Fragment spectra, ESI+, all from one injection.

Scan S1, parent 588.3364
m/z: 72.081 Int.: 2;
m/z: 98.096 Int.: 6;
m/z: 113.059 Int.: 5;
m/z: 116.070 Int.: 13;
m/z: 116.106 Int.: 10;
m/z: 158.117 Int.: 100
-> Fragments with one fitting formula: 116.070 C5H10NO2+, 98.096 C6H12N+. Tentative formulas, best first: C29H50NO11+ (score 0.33, explains 100%). Observed at 5.0 min.

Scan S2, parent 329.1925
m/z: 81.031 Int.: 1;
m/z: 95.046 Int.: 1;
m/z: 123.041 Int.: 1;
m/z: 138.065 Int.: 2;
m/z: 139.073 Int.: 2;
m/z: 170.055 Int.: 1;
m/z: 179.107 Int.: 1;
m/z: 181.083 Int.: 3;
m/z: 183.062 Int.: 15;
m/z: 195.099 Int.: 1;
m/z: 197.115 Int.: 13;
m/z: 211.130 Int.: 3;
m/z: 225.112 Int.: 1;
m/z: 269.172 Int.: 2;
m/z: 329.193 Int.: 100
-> C15H30NaO6+; most likely C15H30O6 as [M+Na]+. No structure assigned. Confidence 0.77. Observed at 5.1 min.
Peaks:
  81.031: C3H6NaO+
  95.046: C4H8NaO+
  139.073: C6H12NaO2+ loss of C9H18O4
  181.083: C8H14NaO3+ loss of C7H16O3
  183.062: C7H12NaO4+ loss of C8H18O2
  197.115: C9H18NaO3+ loss of C6H12O3
  211.130: C10H20NaO3+ loss of C5H10O3
  269.172: C13H26NaO4+ loss of C2H4O2
  329.193: C15H30NaO6+ (precursor)

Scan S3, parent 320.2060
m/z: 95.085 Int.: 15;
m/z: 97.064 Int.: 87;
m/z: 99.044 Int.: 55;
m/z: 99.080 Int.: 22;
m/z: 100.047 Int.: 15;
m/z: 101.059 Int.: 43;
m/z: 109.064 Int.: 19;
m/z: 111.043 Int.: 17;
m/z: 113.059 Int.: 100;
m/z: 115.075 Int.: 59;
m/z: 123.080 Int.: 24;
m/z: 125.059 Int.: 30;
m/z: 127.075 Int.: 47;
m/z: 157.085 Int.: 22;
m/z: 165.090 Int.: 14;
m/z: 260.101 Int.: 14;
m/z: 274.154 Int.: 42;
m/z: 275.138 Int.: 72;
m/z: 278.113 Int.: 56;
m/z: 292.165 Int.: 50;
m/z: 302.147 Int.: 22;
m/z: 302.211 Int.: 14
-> C15H30NO6+; most likely C15H26O6 as [M+NH4]+. No structure assigned. This ion alone may not settle the call. Confidence 0.83. Observed at 5.3 min.
Peaks:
  95.085: C7H11+
  97.064: C6H9O+
  99.044: C5H7O2+
  99.080: C6H11O+
  101.059: C5H9O2+
  109.064: C7H9O+
  111.043: C6H7O2+
  113.059: C6H9O2+
  115.075: C6H11O2+
  125.059: C7H9O2+ loss of C8H21NO4
  127.075: C7H11O2+ loss of C8H19NO4
  157.085: C8H13O3+ loss of C7H17NO3
  165.090: C10H13O2+ loss of C5H17NO4

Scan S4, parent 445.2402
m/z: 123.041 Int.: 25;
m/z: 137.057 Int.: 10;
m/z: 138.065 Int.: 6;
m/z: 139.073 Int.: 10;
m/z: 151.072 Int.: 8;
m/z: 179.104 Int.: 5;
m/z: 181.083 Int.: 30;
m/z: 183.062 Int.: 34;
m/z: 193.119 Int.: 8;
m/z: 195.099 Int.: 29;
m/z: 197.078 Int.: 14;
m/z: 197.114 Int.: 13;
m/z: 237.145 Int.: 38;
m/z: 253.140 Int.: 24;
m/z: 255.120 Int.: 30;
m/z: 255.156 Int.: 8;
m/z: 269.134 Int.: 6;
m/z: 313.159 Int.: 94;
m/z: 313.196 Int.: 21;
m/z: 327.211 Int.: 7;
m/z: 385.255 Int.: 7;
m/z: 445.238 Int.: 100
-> Tentative composition C20H38NaO9+. Confidence 0.69. Observed at 5.3 min.
Peaks:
  137.057: C6H10NaO2+
  139.073: C6H12NaO2+
  151.072: C7H12NaO2+
  179.104: C9H16NaO2+
  181.083: C8H14NaO3+
  183.062: C7H12NaO4+
  193.119: C10H18NaO2+
  195.099: C9H16NaO3+
  197.078: C8H14NaO4+
  197.114: C9H18NaO3+
  237.145: C12H22NaO3+
  253.140: C12H22NaO4+ loss of C8H16O5
  255.120: C11H20NaO5+ loss of C9H18O4
  255.156: C12H24NaO4+ loss of C8H14O5
  269.134: C12H22NaO5+ loss of C8H16O4
  313.159: C14H26NaO6+ loss of C6H12O3
  313.196: C15H30NaO5+ loss of C5H8O4
  327.211: C16H32NaO5+ loss of C4H6O4
  445.238: C20H38NaO9+ (precursor)

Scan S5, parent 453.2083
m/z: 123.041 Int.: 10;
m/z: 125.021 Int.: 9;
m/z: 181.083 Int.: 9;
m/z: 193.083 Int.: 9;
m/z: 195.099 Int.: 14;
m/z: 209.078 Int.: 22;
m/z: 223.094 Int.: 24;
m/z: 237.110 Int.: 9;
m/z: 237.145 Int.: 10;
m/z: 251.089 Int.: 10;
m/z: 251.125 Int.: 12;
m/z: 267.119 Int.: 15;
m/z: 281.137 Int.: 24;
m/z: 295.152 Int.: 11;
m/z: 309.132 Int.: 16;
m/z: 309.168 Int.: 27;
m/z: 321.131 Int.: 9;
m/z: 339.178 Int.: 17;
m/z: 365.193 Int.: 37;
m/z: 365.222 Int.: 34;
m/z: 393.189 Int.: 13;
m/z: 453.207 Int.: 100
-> Tentative composition C21H34NaO9+. Confidence 0.82. Observed at 5.4 min.
Peaks:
  125.021: C4H6NaO3+
  181.083: C8H14NaO3+
  193.083: C9H14NaO3+
  195.099: C9H16NaO3+
  209.078: C9H14NaO4+
  223.094: C10H16NaO4+
  237.145: C12H22NaO3+
  267.119: C12H20NaO5+ loss of C9H14O4
  321.131: C15H22NaO6+ loss of C6H12O3
  453.207: C21H34NaO9+ (precursor)

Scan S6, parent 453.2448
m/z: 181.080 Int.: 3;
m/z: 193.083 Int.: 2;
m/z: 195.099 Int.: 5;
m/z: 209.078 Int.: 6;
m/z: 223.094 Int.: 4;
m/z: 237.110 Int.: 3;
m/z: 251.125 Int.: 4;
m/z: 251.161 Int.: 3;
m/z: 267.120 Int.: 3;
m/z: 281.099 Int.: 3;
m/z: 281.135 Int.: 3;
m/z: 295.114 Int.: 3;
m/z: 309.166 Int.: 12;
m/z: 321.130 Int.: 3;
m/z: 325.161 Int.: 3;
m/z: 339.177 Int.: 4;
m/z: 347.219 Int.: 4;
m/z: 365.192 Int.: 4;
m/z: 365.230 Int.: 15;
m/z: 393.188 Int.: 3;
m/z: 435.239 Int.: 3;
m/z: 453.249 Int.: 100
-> Tentative formulas, best first: C22H38NaO8+ (score 0.12, explains 92%). Observed at 5.5 min.

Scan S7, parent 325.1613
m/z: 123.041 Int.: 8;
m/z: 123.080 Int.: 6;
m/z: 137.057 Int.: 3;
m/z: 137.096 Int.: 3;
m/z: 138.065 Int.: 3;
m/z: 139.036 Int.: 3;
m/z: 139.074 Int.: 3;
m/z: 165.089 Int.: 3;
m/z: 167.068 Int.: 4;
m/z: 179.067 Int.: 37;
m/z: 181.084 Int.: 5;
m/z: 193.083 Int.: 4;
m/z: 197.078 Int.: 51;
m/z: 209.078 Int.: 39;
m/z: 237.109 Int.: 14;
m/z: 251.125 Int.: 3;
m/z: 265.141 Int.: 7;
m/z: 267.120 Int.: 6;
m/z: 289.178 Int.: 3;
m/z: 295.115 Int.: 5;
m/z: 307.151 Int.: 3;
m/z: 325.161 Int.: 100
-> C15H26NaO6+; most likely C15H26O6 as [M+Na]+. No structure assigned. Confidence 0.72. Observed at 5.9 min.
Peaks:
  137.057: C6H10NaO2+ loss of C9H16O4
  137.096: C9H13O+ loss of C6H13NaO5
  139.036: C5H8NaO3+ loss of C10H18O3
  139.074: C8H11O2+ loss of C7H15NaO4
  165.089: C8H14NaO2+ loss of C7H12O4
  167.068: C7H12NaO3+ loss of C8H14O3
  179.067: C8H12NaO3+ loss of C7H14O3
  193.083: C9H14NaO3+ loss of C6H12O3
  197.078: C8H14NaO4+ loss of C7H12O2
  209.078: C9H14NaO4+ loss of C6H12O2
  237.109: C11H18NaO4+ loss of C4H8O2
  251.125: C12H20NaO4+ loss of C3H6O2
  265.141: C13H22NaO4+ loss of C2H4O2
  295.115: C13H20NaO6+ loss of C2H6
  307.151: C15H24NaO5+ loss of H2O
  325.161: C15H26NaO6+ (precursor)

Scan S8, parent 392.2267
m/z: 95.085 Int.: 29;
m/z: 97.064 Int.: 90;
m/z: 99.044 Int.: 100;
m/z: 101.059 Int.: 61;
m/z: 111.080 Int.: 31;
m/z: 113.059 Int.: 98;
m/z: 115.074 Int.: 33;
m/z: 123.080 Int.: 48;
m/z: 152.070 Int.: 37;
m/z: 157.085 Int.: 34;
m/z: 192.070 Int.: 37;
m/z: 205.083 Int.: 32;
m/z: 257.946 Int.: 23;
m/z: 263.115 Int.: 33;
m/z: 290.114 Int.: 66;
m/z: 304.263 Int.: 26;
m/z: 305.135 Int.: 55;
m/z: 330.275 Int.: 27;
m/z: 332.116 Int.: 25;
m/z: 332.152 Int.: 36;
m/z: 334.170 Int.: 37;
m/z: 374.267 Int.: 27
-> Tentative composition C18H34NO8+. This ion alone may not settle the call. Confidence 0.75. Observed at 5.9 min.
Peaks:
  95.085: C7H11+
  97.064: C6H9O+
  99.044: C5H7O2+
  101.059: C5H9O2+
  111.080: C7H11O+
  113.059: C6H9O2+
  115.074: C6H11O2+
  152.070: C8H10NO2+
  157.085: C8H13O3+

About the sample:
MS platform: LTQ Orbitrap Elite
Study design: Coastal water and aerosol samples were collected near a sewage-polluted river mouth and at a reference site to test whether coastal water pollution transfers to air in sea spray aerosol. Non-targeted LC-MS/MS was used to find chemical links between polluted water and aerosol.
Run type: standard
Material: sea spray aerosol on filter
Project: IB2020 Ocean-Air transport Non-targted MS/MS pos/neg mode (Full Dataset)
